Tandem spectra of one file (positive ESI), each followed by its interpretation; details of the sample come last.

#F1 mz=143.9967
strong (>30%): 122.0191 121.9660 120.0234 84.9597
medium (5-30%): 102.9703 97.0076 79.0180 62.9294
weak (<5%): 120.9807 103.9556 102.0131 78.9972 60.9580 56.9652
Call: Likely inorganic or metal-containing ion. A better scan would help confirm this. (p = 0.78). tR 4.0 min.

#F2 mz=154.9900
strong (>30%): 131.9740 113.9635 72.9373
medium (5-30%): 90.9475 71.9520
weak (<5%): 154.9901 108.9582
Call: Likely inorganic or metal-containing ion. (p = 0.80). tR 4.0 min.

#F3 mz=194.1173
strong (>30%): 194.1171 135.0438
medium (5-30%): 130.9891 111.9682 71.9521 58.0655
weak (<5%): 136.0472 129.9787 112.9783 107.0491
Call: Likely formula C11H16NO2 ([M]+, ion C11H16NO2+). (p = 0.81). tR 3.2 min.
Assigned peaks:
- 58.0655 C3H8N+ (C8H8O2 lost)
- 135.0438 C8H7O2+ (C3H9N lost)
- 194.1171 precursor
Structure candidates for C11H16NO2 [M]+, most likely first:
- 48% (4-carboxyphenyl)methyl-trimethylazanium, C[N+](C)(C)Cc1ccc(C(=O)O)cc1
- 3% (3-carboxyphenyl)methyl-trimethylazanium, C[N+](C)(C)Cc1cccc(C(=O)O)c1
- 49% not listed

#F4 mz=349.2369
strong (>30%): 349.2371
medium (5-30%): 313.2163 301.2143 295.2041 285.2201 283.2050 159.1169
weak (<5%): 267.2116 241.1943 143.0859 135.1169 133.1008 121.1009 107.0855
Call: Tentatively Alfadolone, CC12CC(=O)C3C(CCC4CC(O)CCC43C)C1CCC2C(=O)CO or a related isomer (C21H32O4, [M+H]+). (p = 0.65). tR 3.3 min.
Assigned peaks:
- 107.0855 C8H11+
- 121.1009 C9H13+
- 133.1008 C10H13+
- 135.1169 C10H15+
- 143.0859 C11H11+
- 159.1169 C12H15+ (C9H18O4 lost)
- 241.1943 C18H25+ (C3H8O4 lost)
- 283.2050 C20H27O+ (CH6O3 lost)
- 285.2201 C20H29O+ (CH2O2 + H2O lost)
- 295.2041 C21H27O+ (3 H2O lost)
- 313.2163 C21H29O2+ (2 H2O lost)
- 349.2371 precursor
Structure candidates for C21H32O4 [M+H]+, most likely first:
- 42% Alfadolone, CC12CC(=O)C3C(CCC4CC(O)CCC43C)C1CCC2C(=O)CO
- 14% CC(=O)C1(O)CCC2C3CCC4CC(O)CCC4(C)C3C(=O)CC21C
- 9% CC12CCCCC1CCC1C2C2CC3(C(O)O2)C(C(=O)CO)CCC13
- 4% CC12CCC(O)CC1CCC1C2CCC2(C)C1CC1OC12C(=O)CO
- 4% CC12CC3OC34C(CCC3CCCCC34C)C1CCC2(O)C(=O)CO
- 27% not listed

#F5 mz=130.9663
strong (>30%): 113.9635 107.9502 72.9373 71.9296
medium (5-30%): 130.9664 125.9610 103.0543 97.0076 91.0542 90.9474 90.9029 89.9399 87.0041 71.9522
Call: Likely inorganic or metal-containing ion. (p = 0.80). tR 3.7 min.

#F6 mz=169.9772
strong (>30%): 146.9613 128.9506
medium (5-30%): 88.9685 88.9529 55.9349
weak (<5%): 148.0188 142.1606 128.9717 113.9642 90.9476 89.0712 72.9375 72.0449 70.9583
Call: Likely inorganic or metal-containing ion. (p = 0.80). tR 3.5 min.

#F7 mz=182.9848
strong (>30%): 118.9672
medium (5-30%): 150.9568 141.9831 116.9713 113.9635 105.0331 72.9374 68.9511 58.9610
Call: Likely inorganic or metal-containing ion. (p = 0.80). tR 4.3 min.

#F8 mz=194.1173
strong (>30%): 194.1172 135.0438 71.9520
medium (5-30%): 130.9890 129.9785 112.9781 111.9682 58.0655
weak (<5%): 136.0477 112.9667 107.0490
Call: Likely formula C11H16NO2 ([M]+, ion C11H16NO2+). (p = 0.81). tR 4.2 min.
Assigned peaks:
- 58.0655 C3H8N+ (C8H8O2 lost)
- 107.0490 C7H7O+ (C4H9NO lost)
- 135.0438 C8H7O2+ (C3H9N lost)
- 194.1172 precursor
Structure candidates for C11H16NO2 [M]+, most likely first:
- 48% (4-carboxyphenyl)methyl-trimethylazanium, C[N+](C)(C)Cc1ccc(C(=O)O)cc1
- 3% (3-carboxyphenyl)methyl-trimethylazanium, C[N+](C)(C)Cc1cccc(C(=O)O)c1
- 49% not listed

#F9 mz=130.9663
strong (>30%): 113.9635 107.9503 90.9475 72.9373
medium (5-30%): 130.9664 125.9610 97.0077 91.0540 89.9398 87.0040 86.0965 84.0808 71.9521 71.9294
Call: Likely inorganic or metal-containing ion. (p = 0.80). tR 3.1 min.

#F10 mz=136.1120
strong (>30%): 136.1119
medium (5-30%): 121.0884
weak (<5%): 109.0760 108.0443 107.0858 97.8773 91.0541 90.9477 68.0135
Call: Composition C9H14N+; not identified further. A better scan would help confirm this. (p = 0.98). tR 3.6 min.
Assigned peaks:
- 91.0541 C7H7+ (C2H7N lost)
- 107.0858 C8H11+ (CH3N lost)
- 121.0884 C8H11N+•
- 136.1119 precursor

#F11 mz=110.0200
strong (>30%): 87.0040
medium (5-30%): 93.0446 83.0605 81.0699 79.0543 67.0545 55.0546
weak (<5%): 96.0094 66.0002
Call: Reads as magnesium adduct ion (MgC2H4N3O+). A better scan would help confirm this. (p = 0.90). tR 3.0 min.

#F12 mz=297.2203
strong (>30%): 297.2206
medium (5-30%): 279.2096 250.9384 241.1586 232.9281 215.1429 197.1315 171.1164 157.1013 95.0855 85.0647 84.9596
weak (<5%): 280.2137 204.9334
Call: Composition C21H29O+; not identified further. A better scan would help confirm this. (p = 0.94). tR 4.2 min.
Assigned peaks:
- 85.0647 C5H9O+
- 95.0855 C7H11+
- 157.1013 C12H13+ (C9H16O lost)
- 171.1164 C13H15+ (C8H14O lost)
- 197.1315 C15H17+ (C6H12O lost)
- 215.1429 C15H19O+ (C6H10 lost)
- 241.1586 C17H21O+ (C4H8 lost)
- 279.2096 C21H27+ (H2O lost)
- 297.2206 precursor

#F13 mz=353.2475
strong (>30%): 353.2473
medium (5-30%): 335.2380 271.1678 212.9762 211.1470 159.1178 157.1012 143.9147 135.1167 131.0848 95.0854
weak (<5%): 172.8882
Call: Best ion formula, uncertain: C24H33O2+. (p = 0.72). tR 3.7 min.
Assigned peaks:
- 95.0854 C7H11+
- 131.0848 C10H11+
- 135.1167 C10H15+
- 157.1012 C12H13+ (C12H20O2 lost)
- 211.1470 C16H19+ (C8H14O2 lost)
- 271.1678 C18H23O2+ (C6H10 lost)
- 353.2473 precursor
Structure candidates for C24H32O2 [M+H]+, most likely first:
- 9% C=C=CC1(O)CCC2C3CCC4=CC(=O)CCC4C3(C)CCC21CC=C
- 3% C=C1C=CCCC2(C)CCC(=O)C2C(=C)C=CCCC2(C)CCC(=O)C12
- 88% not listed

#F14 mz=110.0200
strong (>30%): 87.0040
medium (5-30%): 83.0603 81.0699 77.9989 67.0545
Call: Reads as magnesium adduct ion (MgC2H4N3O+). A better scan would help confirm this. (p = 0.90). tR 4.0 min.

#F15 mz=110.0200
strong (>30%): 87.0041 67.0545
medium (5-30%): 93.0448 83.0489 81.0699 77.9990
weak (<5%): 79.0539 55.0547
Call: Reads as magnesium adduct ion (MgC2H4N3O+). A better scan would help confirm this. (p = 0.90). tR 3.5 min.

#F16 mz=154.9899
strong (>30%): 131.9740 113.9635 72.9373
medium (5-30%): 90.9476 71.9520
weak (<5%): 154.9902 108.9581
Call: Likely inorganic or metal-containing ion. (p = 0.80). tR 4.2 min.

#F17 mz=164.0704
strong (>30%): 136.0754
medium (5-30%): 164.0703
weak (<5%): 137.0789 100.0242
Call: Composition C9H10NO2+; not identified further. A better scan would help confirm this. (p = 0.97). tR 3.1 min.
Assigned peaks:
- 136.0754 C8H10NO+ (CO lost)
- 164.0703 precursor
Structure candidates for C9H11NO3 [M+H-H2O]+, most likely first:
- 27% Tyrosine, NC(Cc1ccc(O)cc1)C(=O)O
- 73% not listed

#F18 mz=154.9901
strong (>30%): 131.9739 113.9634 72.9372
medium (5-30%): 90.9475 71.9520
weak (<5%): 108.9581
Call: Likely inorganic or metal-containing ion. (p = 0.80). tR 3.1 min.

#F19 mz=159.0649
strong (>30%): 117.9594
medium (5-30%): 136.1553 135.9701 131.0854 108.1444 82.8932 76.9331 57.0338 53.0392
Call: Likely inorganic or metal-containing ion. (p = 0.80). tR 4.3 min.

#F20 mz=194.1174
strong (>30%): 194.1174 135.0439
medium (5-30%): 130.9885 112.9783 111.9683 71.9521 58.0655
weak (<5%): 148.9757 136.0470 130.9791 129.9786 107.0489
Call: Likely formula C11H16NO2 ([M]+, ion C11H16NO2+). (p = 0.81). tR 3.9 min.
Assigned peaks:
- 58.0655 C3H8N+ (C8H8O2 lost)
- 135.0439 C8H7O2+ (C3H9N lost)
- 194.1174 precursor
Structure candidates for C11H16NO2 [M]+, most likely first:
- 48% (4-carboxyphenyl)methyl-trimethylazanium, C[N+](C)(C)Cc1ccc(C(=O)O)cc1
- 3% (3-carboxyphenyl)methyl-trimethylazanium, C[N+](C)(C)Cc1cccc(C(=O)O)c1
- 49% not listed

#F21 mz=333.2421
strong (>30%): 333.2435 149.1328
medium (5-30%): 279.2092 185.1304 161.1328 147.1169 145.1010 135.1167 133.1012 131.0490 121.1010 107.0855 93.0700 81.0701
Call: Likely formula C21H32O3 ([M+H]+, ion C21H33O3+). Class: Steroids and steroid derivatives. (p = 0.73). tR 3.5 min.
Assigned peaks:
- 81.0701 C6H9+
- 93.0700 C7H9+
- 107.0855 C8H11+
- 121.1010 C9H13+
- 131.0490 C9H7O+
- 133.1012 C10H13+
- 135.1167 C10H15+ (C11H18O3 lost)
- 145.1010 C11H13+ (C10H20O3 lost)
- 147.1169 C11H15+ (C10H18O3 lost)
- 149.1328 C11H17+ (C10H16O3 lost)
- 161.1328 C12H17+ (C9H16O3 lost)
- 279.2092 C21H27+ (3 H2O lost)
- 333.2435 precursor
Structure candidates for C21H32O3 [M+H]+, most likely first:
- 20% 5beta-dihydrodeoxycorticosterone, CC12CCC(=O)CC1CCC1C2CCC2(C)C(C(=O)CO)CCC12
- 14% oxymetholone, CC12CC(=CO)C(=O)CC1CCC1C2CCC2(C)C1CCC2(C)O
- 12% CC12CCC3C4CCC5(O)CC5C4CCC3C1CCC2C(=O)CO
- 9% Alfaxalone, CC(=O)C1CCC2C3CCC4CC(O)CCC4(C)C3C(=O)CC12C
- 5% CC12CC3OC3CC1CCC1C2CCC2(C)C(C(=O)CO)CCC12
- 40% not listed

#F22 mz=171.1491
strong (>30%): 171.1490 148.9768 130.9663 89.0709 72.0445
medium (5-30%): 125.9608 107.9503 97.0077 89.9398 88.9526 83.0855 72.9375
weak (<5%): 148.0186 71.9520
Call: Best ion formula, uncertain: C9H19N2O+. Much of the strong signal is not assigned to this ion. tR 3.8 min.

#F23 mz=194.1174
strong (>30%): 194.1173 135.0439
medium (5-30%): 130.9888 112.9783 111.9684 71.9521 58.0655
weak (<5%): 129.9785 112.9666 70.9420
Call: Likely formula C11H16NO2 ([M]+, ion C11H16NO2+). (p = 0.81). tR 3.5 min.
Assigned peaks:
- 58.0655 C3H8N+ (C8H8O2 lost)
- 135.0439 C8H7O2+ (C3H9N lost)
- 194.1173 precursor
Structure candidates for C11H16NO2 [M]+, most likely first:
- 48% (4-carboxyphenyl)methyl-trimethylazanium, C[N+](C)(C)Cc1ccc(C(=O)O)cc1
- 3% (3-carboxyphenyl)methyl-trimethylazanium, C[N+](C)(C)Cc1cccc(C(=O)O)c1
- 49% not listed

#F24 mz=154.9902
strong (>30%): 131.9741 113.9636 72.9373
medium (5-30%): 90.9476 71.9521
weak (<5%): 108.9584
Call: Likely inorganic or metal-containing ion. (p = 0.80). tR 3.5 min.

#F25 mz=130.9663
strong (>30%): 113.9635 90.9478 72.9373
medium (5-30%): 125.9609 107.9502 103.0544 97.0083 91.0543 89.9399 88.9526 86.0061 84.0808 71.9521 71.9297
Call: Likely inorganic or metal-containing ion. (p = 0.80). tR 3.5 min.

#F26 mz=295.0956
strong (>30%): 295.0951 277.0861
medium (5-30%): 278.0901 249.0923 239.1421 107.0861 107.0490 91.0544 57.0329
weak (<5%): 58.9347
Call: Best ion formula, uncertain: C18H15O4+. tR 3.6 min.

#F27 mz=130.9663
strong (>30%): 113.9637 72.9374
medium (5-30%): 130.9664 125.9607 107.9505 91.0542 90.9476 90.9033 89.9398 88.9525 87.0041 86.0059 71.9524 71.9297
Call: Likely inorganic or metal-containing ion. (p = 0.80). tR 4.0 min.

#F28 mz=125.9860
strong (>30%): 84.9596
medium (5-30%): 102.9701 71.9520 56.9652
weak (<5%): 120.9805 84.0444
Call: Reads as calcium adduct ion (CaC3H4NO2+). (p = 0.65). tR 4.1 min.

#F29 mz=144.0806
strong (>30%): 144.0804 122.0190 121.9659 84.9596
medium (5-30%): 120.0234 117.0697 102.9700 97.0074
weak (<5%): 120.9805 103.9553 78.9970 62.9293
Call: Composition C10H10N+; not identified further. This ion alone may not settle the call. Much of the strong signal is not assigned to this ion. tR 3.2 min.

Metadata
Source: Rattus
Mass spectrometer: Q Exactive
Preparation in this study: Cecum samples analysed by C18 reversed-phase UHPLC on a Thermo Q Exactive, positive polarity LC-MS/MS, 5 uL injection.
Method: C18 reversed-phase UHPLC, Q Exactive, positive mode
Material: cecum
Project: SEED - Rat Cecum
